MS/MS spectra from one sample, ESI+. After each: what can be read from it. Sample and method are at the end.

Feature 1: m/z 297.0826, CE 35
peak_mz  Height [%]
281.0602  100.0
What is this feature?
Reads as siloxane background ion. This scan alone may not settle the call. (p = 0.93). It comes off at 2170 s.

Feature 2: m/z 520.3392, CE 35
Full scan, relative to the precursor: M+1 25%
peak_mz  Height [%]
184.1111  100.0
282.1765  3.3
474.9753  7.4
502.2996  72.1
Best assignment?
Tentative composition C26H51NO7P+. This scan alone may not settle the call. (p = 0.70). It comes off at 2377 s.

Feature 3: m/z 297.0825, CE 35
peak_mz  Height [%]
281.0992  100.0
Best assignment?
Reads as siloxane background ion. This scan alone may not settle the call. (p = 0.93). It comes off at 2304 s.

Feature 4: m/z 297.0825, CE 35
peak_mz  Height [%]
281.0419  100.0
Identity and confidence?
Reads as siloxane background ion. This scan alone may not settle the call. (p = 0.93). It comes off at 2180 s.

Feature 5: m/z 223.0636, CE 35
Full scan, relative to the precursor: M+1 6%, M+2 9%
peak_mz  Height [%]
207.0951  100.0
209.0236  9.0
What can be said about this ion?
Reads as siloxane background ion. This scan alone may not settle the call. (p = 0.93). It comes off at 2247 s.

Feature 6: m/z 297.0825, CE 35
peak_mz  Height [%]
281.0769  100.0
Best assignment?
Reads as siloxane background ion. This scan alone may not settle the call. (p = 0.93). It comes off at 2256 s.

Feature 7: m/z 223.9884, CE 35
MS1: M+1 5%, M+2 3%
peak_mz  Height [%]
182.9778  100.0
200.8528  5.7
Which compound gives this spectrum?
Reads as inorganic or metal-containing ion. This scan alone may not settle the call. (p = 0.78). It comes off at 3416 s.

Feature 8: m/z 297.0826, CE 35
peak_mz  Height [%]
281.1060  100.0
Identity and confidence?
Reads as siloxane background ion. This scan alone may not settle the call. (p = 0.93). It comes off at 2163 s.

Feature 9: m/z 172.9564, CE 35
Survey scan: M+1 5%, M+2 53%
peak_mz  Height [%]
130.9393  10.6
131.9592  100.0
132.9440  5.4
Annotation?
Reads as inorganic or metal-containing ion. (p = 0.65). It comes off at 3411 s.

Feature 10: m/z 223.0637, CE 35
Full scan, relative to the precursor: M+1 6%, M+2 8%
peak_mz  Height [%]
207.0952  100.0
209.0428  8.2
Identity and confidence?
Reads as siloxane background ion. This scan alone may not settle the call. (p = 0.93). It comes off at 2237 s.

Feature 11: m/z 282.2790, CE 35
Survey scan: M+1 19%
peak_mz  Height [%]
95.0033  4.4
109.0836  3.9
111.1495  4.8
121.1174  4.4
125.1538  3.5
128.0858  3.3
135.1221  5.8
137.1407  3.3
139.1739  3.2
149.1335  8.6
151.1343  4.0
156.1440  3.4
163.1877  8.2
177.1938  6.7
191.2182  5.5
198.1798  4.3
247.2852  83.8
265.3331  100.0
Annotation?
Tentative composition C18H36NO+. This scan alone may not settle the call. Some main peaks are unassigned, so the spectrum may be mixed. It comes off at 3320 s.

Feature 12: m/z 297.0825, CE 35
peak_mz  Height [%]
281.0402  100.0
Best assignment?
Reads as siloxane background ion. This scan alone may not settle the call. (p = 0.93). It comes off at 2178 s.

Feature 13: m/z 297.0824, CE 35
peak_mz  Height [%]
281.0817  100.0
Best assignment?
Reads as siloxane background ion. This scan alone may not settle the call. (p = 0.93). It comes off at 2150 s.

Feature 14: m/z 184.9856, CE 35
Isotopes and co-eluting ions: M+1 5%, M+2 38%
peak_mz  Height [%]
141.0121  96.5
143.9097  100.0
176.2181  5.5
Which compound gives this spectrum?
Reads as inorganic or metal-containing ion. This scan alone may not settle the call. (p = 0.78). It comes off at 3409 s.

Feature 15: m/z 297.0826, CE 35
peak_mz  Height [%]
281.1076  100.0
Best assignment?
Reads as siloxane background ion. This scan alone may not settle the call. (p = 0.93). It comes off at 2153 s.

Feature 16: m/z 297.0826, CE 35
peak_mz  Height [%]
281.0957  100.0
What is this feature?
Reads as siloxane background ion. This scan alone may not settle the call. (p = 0.93). It comes off at 2155 s.

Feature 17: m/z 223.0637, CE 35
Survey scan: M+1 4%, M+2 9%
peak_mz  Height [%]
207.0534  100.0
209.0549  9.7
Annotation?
Reads as siloxane background ion. This scan alone may not settle the call. (p = 0.93). It comes off at 2251 s.

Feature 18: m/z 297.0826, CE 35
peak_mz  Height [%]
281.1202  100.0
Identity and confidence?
Reads as siloxane background ion. This scan alone may not settle the call. (p = 0.93). It comes off at 2175 s.

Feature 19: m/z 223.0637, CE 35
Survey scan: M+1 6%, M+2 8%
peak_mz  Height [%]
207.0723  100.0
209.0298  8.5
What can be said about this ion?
Reads as siloxane background ion. This scan alone may not settle the call. (p = 0.93). It comes off at 2244 s.

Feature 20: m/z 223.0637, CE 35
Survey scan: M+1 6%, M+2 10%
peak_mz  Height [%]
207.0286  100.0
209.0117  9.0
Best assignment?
Reads as siloxane background ion. (p = 0.95). It comes off at 2242 s.

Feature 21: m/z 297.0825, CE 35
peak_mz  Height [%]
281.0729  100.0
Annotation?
Reads as siloxane background ion. This scan alone may not settle the call. (p = 0.93). It comes off at 2160 s.

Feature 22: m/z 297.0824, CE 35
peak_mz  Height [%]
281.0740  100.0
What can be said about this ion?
Reads as siloxane background ion. This scan alone may not settle the call. (p = 0.93). It comes off at 2158 s.

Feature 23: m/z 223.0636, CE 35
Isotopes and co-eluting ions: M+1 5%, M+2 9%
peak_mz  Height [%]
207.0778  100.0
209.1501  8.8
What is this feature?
Reads as siloxane background ion. This scan alone may not settle the call. (p = 0.93). It comes off at 2254 s.

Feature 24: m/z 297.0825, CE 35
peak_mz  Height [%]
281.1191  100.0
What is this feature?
Reads as siloxane background ion. This scan alone may not settle the call. (p = 0.93). It comes off at 2165 s.

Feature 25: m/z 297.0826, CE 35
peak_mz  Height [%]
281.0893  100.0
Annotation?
Reads as siloxane background ion. This scan alone may not settle the call. (p = 0.93). It comes off at 2173 s.

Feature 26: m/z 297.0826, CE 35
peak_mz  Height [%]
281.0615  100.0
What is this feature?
Reads as siloxane background ion. This scan alone may not settle the call. (p = 0.93). It comes off at 2168 s.

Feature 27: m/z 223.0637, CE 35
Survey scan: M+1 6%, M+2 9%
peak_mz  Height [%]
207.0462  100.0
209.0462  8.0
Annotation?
Reads as siloxane background ion. This scan alone may not settle the call. (p = 0.93). It comes off at 2239 s.

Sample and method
Listed for the study as a whole: Physcomitrium patens, blank sample
Acquired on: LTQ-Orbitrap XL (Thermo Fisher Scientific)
Sample metadata: treatment: 34S treatment; strain: Gransden; organism: Physcomitrium patens; tissue: gametophore
Project: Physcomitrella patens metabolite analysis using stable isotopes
